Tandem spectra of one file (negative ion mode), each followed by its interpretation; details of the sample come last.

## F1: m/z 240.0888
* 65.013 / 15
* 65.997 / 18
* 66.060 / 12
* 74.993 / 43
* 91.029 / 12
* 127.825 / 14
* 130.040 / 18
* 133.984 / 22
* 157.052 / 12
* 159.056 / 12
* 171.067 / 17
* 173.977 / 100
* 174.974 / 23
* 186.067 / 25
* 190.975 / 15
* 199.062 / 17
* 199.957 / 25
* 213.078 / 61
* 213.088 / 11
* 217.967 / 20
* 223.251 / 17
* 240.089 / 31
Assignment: Fragments with one fitting formula: 91.029 C5H3N2-. tR 23.4 min. Energy setting: 35.

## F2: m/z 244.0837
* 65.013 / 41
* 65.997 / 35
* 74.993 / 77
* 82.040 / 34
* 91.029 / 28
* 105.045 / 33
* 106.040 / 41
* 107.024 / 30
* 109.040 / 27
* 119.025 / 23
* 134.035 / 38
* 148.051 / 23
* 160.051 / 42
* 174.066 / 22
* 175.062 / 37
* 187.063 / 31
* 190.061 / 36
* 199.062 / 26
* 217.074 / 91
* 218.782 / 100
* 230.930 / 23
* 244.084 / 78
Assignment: Fragments with one fitting formula: 109.040 C5H5N2O-, 106.040 C5H4N3-, 105.045 C6H5N2-, 91.029 C5H3N2-, 82.040 C3H4N3-. tR 23.4 min. Energy setting: 35.

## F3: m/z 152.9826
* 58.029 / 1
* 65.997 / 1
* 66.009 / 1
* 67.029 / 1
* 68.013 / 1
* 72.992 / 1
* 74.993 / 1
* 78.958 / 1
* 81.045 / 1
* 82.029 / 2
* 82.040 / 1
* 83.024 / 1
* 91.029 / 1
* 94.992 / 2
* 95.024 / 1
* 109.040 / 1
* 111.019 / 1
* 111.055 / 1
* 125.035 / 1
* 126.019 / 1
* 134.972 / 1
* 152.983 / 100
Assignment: Tentative composition C6HO5-. Possibly formed in the source. tR 23.2 min. Energy setting: 35.

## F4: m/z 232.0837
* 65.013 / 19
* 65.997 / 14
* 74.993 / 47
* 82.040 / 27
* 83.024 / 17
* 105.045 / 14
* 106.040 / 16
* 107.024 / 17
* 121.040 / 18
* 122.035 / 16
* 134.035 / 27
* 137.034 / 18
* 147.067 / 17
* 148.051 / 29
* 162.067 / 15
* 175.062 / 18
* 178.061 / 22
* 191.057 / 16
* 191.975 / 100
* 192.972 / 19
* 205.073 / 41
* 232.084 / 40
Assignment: Fragments with one fitting formula: 122.035 C5H4N3O-, 106.040 C5H4N3-, 105.045 C6H5N2-, 83.024 C3H3N2O-, 82.040 C3H4N3-. tR 23.3 min. Energy setting: 35.

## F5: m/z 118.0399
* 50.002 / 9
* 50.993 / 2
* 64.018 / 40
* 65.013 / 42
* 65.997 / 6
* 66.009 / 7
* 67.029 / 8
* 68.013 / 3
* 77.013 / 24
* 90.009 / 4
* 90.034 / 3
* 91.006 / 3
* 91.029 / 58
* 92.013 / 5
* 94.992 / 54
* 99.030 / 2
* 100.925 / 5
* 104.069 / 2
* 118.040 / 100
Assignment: Neutral losses: HCN to 91.029. Fragments with one fitting formula: 91.029 C5H3N2-, 64.018 C4H2N-. tR 23.3 min. Energy setting: 35.

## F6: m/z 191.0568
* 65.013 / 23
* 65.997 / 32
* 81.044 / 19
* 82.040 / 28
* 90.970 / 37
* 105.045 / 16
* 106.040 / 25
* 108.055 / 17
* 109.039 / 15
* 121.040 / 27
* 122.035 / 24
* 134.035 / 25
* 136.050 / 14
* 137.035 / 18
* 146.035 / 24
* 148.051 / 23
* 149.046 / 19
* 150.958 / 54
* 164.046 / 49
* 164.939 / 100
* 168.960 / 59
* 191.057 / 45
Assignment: Tentative composition C8H7N4O2-. This ion alone may not settle the call. Estimated probability 0.75. The spectrum may be mixed. tR 23.4 min. Energy setting: 35.
Assigned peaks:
191.057 = C8H7N4O2- (precursor)
164.046 = C7H6N3O2- loss of HCN
149.046 = C6H5N4O- loss of C2H2O
148.051 = C7H6N3O- loss of HNCO
146.035 = C7H4N3O- loss of CH3NO
137.035 = C6H5N2O2- loss of C2H2N2
136.050 = C6H6N3O- loss of C2HNO
134.035 = C6H4N3O- loss of C2H3NO
122.035 = C5H4N3O- loss of C3H3NO
121.040 = C6H5N2O- loss of C2H2N2O
109.039 = C5H5N2O- loss of C3H2N2O
108.055 = C5H6N3- loss of C3HNO2
106.040 = C5H4N3- loss of C3H3NO2
105.045 = C6H5N2- loss of C2H2N2O2
82.040 = C3H4N3-
81.044 = C4H5N2-
65.997 = C3NO-
65.013 = C3HN2-

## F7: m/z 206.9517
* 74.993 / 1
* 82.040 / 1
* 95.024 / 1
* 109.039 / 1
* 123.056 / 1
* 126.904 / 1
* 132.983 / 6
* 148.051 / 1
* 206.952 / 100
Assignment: Unknown. tR 23.2 min. Energy setting: 35.

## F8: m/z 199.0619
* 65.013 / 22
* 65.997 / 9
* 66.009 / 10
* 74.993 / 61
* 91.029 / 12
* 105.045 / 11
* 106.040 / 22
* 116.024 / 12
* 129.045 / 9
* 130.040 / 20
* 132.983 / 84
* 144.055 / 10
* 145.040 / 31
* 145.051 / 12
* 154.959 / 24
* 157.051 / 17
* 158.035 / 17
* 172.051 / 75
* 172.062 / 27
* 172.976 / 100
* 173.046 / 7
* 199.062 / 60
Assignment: Fragments with one fitting formula: 144.055 C8H6N3-, 130.040 C7H4N3-, 129.045 C8H5N2-, 106.040 C5H4N3-, 105.045 C6H5N2-, 91.029 C5H3N2-. tR 23.3 min. Energy setting: 35.

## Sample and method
Instrument: Q Exactive
Preparation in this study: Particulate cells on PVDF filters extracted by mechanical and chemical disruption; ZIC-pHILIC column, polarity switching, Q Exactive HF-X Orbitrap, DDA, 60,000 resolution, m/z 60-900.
Method: HILIC negative mode DDA
Material: standard mix of compounds in water
Run type: standard
This injection: chromatography: HILIC; SeQuant ZIC- pHILIC (150 x 2.1mm,5um); sample source: Standards
Title: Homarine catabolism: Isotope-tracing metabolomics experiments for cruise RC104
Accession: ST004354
